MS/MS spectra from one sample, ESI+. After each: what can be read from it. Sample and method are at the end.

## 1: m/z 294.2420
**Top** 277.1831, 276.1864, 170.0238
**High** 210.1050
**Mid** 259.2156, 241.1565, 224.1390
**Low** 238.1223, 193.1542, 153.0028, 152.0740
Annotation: Ion formula C18H32NO2+; adduct and structure open. This scan alone may not settle the call. Some main peaks are unassigned, so the spectrum may be mixed. RT = 12.6 min

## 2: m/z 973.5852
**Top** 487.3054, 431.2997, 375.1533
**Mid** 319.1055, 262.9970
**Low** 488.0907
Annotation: Ion formula probably C58H87O8P2+. This scan alone may not settle the call. RT = 13.5 min

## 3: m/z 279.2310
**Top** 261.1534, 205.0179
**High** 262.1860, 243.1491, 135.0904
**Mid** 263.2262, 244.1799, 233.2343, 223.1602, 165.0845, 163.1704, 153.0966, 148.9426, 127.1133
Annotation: Ion formula C18H31O2+; adduct and structure open. This scan alone may not settle the call. Some main peaks are unassigned, so the spectrum may be mixed. RT = 12.9 min

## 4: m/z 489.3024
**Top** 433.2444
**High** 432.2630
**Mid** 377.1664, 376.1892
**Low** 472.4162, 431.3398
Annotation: Ion formula probably C29H44O4P+. What was isolated is the M+2 isotope of that ion. RT = 13.3 min

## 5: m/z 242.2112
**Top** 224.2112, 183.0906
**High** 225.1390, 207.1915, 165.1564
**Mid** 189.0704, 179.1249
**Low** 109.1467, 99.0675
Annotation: Ion formula probably C14H28NO2+. Some main peaks are unassigned, so the spectrum may be mixed. RT = 12.7 min

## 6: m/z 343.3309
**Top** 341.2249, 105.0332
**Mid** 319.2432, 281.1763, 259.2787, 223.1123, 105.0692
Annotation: Ion formula probably C20H43N2O2+. This scan alone may not settle the call. RT = 13.1 min

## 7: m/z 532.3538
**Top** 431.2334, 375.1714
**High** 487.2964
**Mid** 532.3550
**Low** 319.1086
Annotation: Losses from the precursor: C2H7N to 487.2964. Candidate ion formulas, none certain: C31H51NO4P+, score 0.41. RT = 12.6 min

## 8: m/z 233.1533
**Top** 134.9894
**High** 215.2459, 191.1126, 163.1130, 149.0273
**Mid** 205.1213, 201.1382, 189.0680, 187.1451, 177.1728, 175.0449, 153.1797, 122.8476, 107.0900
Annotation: Ion formula C15H21O2+; adduct and structure open. This scan alone may not settle the call. Some main peaks are unassigned, so the spectrum may be mixed. RT = 12.7 min

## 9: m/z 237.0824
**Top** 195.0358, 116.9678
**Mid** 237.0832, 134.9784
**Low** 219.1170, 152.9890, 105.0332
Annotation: Likely calcium adduct ion: CaC8H21O3S+. RT = 13.2 min

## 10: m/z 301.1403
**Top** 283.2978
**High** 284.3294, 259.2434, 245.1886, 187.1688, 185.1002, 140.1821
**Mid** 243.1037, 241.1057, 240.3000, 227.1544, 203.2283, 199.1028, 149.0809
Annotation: Ion formula C16H22NaO4+; adduct and structure open. This scan alone may not settle the call. Some main peaks are unassigned, so the spectrum may be mixed. RT = 13.6 min

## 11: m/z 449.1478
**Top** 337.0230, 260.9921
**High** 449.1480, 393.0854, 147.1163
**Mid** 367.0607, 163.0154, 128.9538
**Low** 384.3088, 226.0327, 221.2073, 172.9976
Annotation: Losses from the precursor: C4H8 to 393.0854. Fragments with one fitting formula: 147.1163 C11H15+. RT = 12.5 min

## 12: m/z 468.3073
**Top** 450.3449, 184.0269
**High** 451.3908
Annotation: Ion formula probably C22H47NO7P+. This scan alone may not settle the call. RT = 13.1 min

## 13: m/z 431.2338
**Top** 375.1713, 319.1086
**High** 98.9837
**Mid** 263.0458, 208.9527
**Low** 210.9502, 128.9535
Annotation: Losses from the precursor: C4H8 to 375.1713. Candidate ion formulas, none certain: C25H36O4P+, score 0.41. RT = 12.9 min

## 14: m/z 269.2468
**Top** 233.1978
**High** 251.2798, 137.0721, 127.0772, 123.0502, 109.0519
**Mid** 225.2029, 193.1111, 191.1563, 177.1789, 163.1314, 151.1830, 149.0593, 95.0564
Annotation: Ion formula C17H33O2+; adduct and structure open. This scan alone may not settle the call. Some main peaks are unassigned, so the spectrum may be mixed. RT = 13.1 min

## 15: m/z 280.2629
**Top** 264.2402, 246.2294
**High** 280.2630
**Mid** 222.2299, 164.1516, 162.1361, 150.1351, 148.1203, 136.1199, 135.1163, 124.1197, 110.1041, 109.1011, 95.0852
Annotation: Ion formula C18H34NO+; adduct and structure open. This scan alone may not settle the call. Some main peaks are unassigned, so the spectrum may be mixed. RT = 13.4 min

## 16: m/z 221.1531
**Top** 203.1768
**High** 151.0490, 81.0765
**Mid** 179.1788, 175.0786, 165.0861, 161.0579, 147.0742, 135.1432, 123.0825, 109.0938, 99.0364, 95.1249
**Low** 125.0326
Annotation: Ion formula C14H21O2+; adduct and structure open. This scan alone may not settle the call. Some main peaks are unassigned, so the spectrum may be mixed. RT = 13.1 min

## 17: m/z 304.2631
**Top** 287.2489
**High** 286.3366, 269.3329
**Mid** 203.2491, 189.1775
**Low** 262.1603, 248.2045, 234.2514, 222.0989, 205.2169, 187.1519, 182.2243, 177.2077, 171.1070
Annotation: Ion formula C20H34NO+; adduct and structure open. This scan alone may not settle the call. Some main peaks are unassigned, so the spectrum may be mixed. RT = 13.4 min

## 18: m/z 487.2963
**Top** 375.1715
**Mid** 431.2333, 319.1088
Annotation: Tentatively CC(C)(C)c1cc2c(c(C(C)(C)C)c1)OP(=O)(O)Oc1c(cc(C(C)(C)C)cc1C(C)(C)C)C2 (C29H43O4P, [M+H]+). Likely class: Organic phosphoric acids and derivatives. RT = 12.4 min.
Assigned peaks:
  431.2333: C25H36O4P+ (loss of C4H8)
  375.1715: C21H28O4P+ (loss of C8H16)
  319.1088: C17H20O4P+ (loss of C12H24)
Candidates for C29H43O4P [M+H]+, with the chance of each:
  CC(C)(C)c1cc2c(c(C(C)(C)C)c1)OP(=O)(O)Oc1c(cc(C(C)(C)C)cc1C(C)(C)C)C2, p=0.54
  CC(C)(C)c1ccc2c(C(C)(C)C)c1Cc1c(C(C)(C)C)ccc(c1C(C)(C)C)OP(=O)(O)O2, p=0.04
  COP1(=O)Oc2c(cc(C(C)(C)C)cc2C(C)(C)C)-c2cc(C(C)(C)C)cc(C(C)(C)C)c2O1, p=0.04
  CC(C)(C)c1cc2c(c(C(C)(C)C)c1)Cc1c(cc(C(C)(C)C)cc1C(C)(C)C)OP(=O)(O)O2, p=0.04
  not listed, p=0.34

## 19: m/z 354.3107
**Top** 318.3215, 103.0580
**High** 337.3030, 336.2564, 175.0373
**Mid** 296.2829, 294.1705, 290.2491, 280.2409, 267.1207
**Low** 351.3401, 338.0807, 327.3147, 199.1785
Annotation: Reads as siloxane background ion. This scan alone may not settle the call. RT = 13.5 min

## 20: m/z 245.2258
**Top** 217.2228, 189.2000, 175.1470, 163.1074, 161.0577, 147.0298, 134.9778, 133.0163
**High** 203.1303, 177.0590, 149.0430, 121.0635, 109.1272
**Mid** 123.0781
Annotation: Ion formula C18H29+; adduct and structure open. This scan alone may not settle the call. Some main peaks are unassigned, so the spectrum may be mixed. RT = 13.0 min

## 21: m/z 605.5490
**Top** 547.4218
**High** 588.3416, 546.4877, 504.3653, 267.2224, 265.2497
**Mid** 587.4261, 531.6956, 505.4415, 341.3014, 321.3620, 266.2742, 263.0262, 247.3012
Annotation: Ion formula probably C39H73O4+. Some main peaks are unassigned, so the spectrum may be mixed. RT = 12.8 min

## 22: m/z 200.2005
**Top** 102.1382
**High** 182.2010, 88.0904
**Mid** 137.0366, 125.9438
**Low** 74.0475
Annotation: Ion formula C12H26NO+; adduct and structure open. Some main peaks are unassigned, so the spectrum may be mixed. RT = 13.8 min

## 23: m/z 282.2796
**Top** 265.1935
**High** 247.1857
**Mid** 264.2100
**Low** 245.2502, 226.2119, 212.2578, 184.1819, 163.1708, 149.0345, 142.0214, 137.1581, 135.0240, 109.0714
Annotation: Ion formula probably C18H36NO+. This scan alone may not settle the call. Some main peaks are unassigned, so the spectrum may be mixed. RT = 13.3 min

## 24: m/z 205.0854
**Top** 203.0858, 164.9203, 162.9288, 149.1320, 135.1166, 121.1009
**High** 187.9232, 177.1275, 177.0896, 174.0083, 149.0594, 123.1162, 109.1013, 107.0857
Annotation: Ion formula C12H13O3+; adduct and structure open. This scan alone may not settle the call. RT = 13.6 min

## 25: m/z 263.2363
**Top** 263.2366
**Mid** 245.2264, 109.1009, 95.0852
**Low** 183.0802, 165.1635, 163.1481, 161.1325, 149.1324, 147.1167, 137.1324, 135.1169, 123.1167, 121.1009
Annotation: Likely the lipid FA 18:2 (C18H32O2, [M+H-H2O]+). RT = 12.9 min.
Assigned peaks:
  263.2366: C18H31O+ (precursor)
  245.2264: C18H29+ (loss of H2O)
  165.1635: C12H21+ (loss of C6H10O)
  163.1481: C12H19+ (loss of C6H12O)
  161.1325: C12H17+ (loss of C6H14O)
  149.1324: C11H17+ (loss of C7H14O)
  147.1167: C11H15+ (loss of C7H16O)
  137.1324: C10H17+ (loss of C8H14O)
  135.1169: C10H15+ (loss of C8H16O)
  123.1167: C9H15+ (loss of C9H16O)
  121.1009: C9H13+ (loss of C9H18O)
  109.1009: C8H13+ (loss of C10H18O)
  95.0852: C7H11+ (loss of C11H20O)

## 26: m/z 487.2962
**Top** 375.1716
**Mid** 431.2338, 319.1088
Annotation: Tentatively CC(C)(C)c1cc2c(c(C(C)(C)C)c1)OP(=O)(O)Oc1c(cc(C(C)(C)C)cc1C(C)(C)C)C2 (C29H43O4P, [M+H]+). Likely class: Organic phosphoric acids and derivatives. RT = 13.4 min.
Assigned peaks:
  431.2338: C25H36O4P+ (loss of C4H8)
  375.1716: C21H28O4P+ (loss of C8H16)
  319.1088: C17H20O4P+ (loss of C12H24)
Candidates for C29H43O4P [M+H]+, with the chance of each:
  CC(C)(C)c1cc2c(c(C(C)(C)C)c1)OP(=O)(O)Oc1c(cc(C(C)(C)C)cc1C(C)(C)C)C2, p=0.54
  CC(C)(C)c1ccc2c(C(C)(C)C)c1Cc1c(C(C)(C)C)ccc(c1C(C)(C)C)OP(=O)(O)O2, p=0.04
  COP1(=O)Oc2c(cc(C(C)(C)C)cc2C(C)(C)C)-c2cc(C(C)(C)C)cc(C(C)(C)C)c2O1, p=0.04
  CC(C)(C)c1cc2c(c(C(C)(C)C)c1)Cc1c(cc(C(C)(C)C)cc1C(C)(C)C)OP(=O)(O)O2, p=0.04
  not listed, p=0.34

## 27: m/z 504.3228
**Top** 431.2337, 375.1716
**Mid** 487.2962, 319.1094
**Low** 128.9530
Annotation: Ion formula probably C29H47NO4P+. RT = 12.4 min.
Assigned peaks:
  487.2962: C29H44O4P+ (loss of NH3)
  431.2337: C25H36O4P+ (loss of C4H11N)
  375.1716: C21H28O4P+ (loss of C8H19N)
  319.1094: C17H20O4P+ (loss of C12H27N)
Candidates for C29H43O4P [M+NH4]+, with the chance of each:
  CC(C)(C)c1cc2c(c(C(C)(C)C)c1)OP(=O)(O)Oc1c(cc(C(C)(C)C)cc1C(C)(C)C)C2, p=0.47
  not listed, p=0.53

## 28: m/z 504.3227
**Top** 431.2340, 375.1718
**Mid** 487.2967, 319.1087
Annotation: Ion formula probably C29H47NO4P+. RT = 13.4 min.
Assigned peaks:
  487.2967: C29H44O4P+ (loss of NH3)
  431.2340: C25H36O4P+ (loss of C4H11N)
  375.1718: C21H28O4P+ (loss of C8H19N)
  319.1087: C17H20O4P+ (loss of C12H27N)
Candidates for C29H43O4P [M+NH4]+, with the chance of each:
  CC(C)(C)c1cc2c(c(C(C)(C)C)c1)OP(=O)(O)Oc1c(cc(C(C)(C)C)cc1C(C)(C)C)C2, p=0.47
  not listed, p=0.53

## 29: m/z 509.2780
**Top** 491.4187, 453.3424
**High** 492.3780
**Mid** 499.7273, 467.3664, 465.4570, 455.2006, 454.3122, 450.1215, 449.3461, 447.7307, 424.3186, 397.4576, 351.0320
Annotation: Ion formula C29H43NaO4P+; adduct and structure open. Another ion of the same compound would help confirm this. Some main peaks are unassigned, so the spectrum may be mixed. RT = 12.7 min

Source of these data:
Source: Homo sapiens
Acquired on: LTQ Orbitrap Velos
Time: 3 hours
Treatment: MERS-CoV delta35 mutant infection
Method: lipidomics, positive mode
Material: Calu-3 2B4 cells
Title: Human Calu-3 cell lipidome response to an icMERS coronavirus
